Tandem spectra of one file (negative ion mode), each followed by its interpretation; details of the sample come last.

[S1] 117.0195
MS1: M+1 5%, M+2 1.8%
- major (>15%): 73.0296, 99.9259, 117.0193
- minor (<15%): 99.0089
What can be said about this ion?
Likely Succinic acid, O=C(O)CCC(=O)O (C4H6O4, [M-H]-). RT = 354 s Collision energy 57.
Ranked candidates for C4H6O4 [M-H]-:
Succinic acid, O=C(O)CCC(=O)O: 75%
something else: 25%
Peak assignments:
117.0193: C4H5O4- (precursor)
99.0089: C4H3O3- loss of H2O
73.0296: C3H5O2- loss of CO2

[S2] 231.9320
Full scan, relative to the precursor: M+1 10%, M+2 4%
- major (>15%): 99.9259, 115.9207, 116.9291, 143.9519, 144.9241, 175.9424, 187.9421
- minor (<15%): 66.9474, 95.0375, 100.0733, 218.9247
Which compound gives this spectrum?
Likely inorganic or metal-containing ion. RT = 355 s Collision energy 57.

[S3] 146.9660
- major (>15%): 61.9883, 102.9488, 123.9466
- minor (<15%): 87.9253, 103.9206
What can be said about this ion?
Likely inorganic or metal-containing ion. A better scan would help confirm this. RT = 354 s Collision energy 57.

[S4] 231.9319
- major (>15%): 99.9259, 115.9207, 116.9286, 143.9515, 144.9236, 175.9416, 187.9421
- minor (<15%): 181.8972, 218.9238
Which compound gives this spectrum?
Likely inorganic or metal-containing ion. RT = 350 s Collision energy 57.

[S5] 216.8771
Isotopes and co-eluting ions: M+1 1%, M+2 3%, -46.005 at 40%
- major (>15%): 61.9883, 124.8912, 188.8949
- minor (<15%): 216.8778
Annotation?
Likely inorganic or metal-containing ion. RT = 350 s Collision energy 57.

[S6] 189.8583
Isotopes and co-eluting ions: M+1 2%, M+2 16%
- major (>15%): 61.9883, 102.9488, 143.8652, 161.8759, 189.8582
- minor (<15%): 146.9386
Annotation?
Likely inorganic or metal-containing ion. RT = 352 s Collision energy 57.

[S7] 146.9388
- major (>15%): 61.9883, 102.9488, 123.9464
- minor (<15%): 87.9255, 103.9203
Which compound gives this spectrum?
Likely inorganic or metal-containing ion. The spectrum may be mixed. RT = 354 s Collision energy 57.

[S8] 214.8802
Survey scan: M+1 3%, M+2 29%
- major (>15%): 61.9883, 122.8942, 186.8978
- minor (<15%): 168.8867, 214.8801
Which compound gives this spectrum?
Likely inorganic or metal-containing ion. RT = 348 s Collision energy 57.

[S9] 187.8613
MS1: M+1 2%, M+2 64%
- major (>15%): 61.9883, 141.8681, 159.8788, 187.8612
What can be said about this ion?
Likely inorganic or metal-containing ion. RT = 351 s Collision energy 57.

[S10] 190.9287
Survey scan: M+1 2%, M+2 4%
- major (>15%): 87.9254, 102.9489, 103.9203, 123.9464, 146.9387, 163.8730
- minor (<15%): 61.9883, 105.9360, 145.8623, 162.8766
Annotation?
Likely inorganic or metal-containing ion. RT = 353 s Collision energy 57.

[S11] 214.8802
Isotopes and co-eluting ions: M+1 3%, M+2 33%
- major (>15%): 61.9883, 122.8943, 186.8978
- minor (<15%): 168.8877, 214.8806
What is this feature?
Likely inorganic or metal-containing ion. RT = 353 s Collision energy 57.

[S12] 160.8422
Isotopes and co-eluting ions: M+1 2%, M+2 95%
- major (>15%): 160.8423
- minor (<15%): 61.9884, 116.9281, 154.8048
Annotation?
Likely inorganic or metal-containing ion. A better scan would help confirm this. RT = 348 s Collision energy 57.

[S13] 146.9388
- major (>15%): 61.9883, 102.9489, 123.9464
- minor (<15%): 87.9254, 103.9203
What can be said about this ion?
Likely inorganic or metal-containing ion. The spectrum may be mixed. RT = 349 s Collision energy 57.

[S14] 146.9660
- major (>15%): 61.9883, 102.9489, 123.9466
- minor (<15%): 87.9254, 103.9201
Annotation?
Likely inorganic or metal-containing ion. A better scan would help confirm this. RT = 349 s Collision energy 57.

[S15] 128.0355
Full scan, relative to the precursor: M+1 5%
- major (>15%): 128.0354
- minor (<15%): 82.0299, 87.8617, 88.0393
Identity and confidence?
Composition C5H6NO3-; not identified further. RT = 350 s Collision energy 57.

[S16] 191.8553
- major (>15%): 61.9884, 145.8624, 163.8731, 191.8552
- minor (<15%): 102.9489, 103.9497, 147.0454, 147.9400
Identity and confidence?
Likely inorganic or metal-containing ion. RT = 350 s Collision energy 57.

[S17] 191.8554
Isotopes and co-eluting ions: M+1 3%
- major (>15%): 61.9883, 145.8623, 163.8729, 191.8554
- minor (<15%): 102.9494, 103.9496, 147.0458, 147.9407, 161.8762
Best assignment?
Likely inorganic or metal-containing ion. RT = 356 s Collision energy 57.

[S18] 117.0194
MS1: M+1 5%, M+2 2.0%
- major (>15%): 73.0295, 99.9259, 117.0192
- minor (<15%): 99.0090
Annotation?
Likely Succinic acid, O=C(O)CCC(=O)O (C4H6O4, [M-H]-). RT = 349 s Collision energy 57.
Ranked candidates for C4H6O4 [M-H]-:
Succinic acid, O=C(O)CCC(=O)O: 75%
something else: 25%
Peak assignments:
117.0192: C4H5O4- (precursor)
99.0090: C4H3O3- loss of H2O
73.0295: C3H5O2- loss of CO2

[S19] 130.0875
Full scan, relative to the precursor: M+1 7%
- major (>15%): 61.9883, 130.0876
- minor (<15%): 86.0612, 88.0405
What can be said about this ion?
Composition C6H12NO2-; not identified further. RT = 356 s Collision energy 57.

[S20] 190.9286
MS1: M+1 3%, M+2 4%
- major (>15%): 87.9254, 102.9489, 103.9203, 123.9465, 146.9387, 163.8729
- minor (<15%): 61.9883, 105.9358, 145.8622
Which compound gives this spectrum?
Likely inorganic or metal-containing ion. RT = 348 s Collision energy 57.

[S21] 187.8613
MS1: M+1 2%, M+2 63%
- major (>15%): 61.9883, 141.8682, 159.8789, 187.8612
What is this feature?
Likely inorganic or metal-containing ion. RT = 356 s Collision energy 57.

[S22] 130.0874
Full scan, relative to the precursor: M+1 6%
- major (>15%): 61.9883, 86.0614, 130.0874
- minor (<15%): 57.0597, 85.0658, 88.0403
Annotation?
Composition C6H12NO2-; not identified further. RT = 351 s Collision energy 57.

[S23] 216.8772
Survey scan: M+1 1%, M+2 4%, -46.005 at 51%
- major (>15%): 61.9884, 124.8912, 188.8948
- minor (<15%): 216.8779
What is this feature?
Likely inorganic or metal-containing ion. RT = 355 s Collision energy 57.

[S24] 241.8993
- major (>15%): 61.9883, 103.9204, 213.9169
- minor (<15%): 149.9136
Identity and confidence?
Likely inorganic or metal-containing ion. RT = 351 s Collision energy 57.

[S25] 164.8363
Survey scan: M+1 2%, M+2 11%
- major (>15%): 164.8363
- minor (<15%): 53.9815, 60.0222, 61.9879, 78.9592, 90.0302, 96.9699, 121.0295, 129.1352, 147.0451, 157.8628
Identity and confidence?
Likely inorganic or metal-containing ion. A better scan would help confirm this. RT = 352 s Collision energy 57.

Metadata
Organism listed for the study: Eggerthella lenta
MS platform: Thermo Q Exactive HF hybrid Orbitrap
Sample: arg group: HR; time: 56; material: Bacterial culture supernatant
Data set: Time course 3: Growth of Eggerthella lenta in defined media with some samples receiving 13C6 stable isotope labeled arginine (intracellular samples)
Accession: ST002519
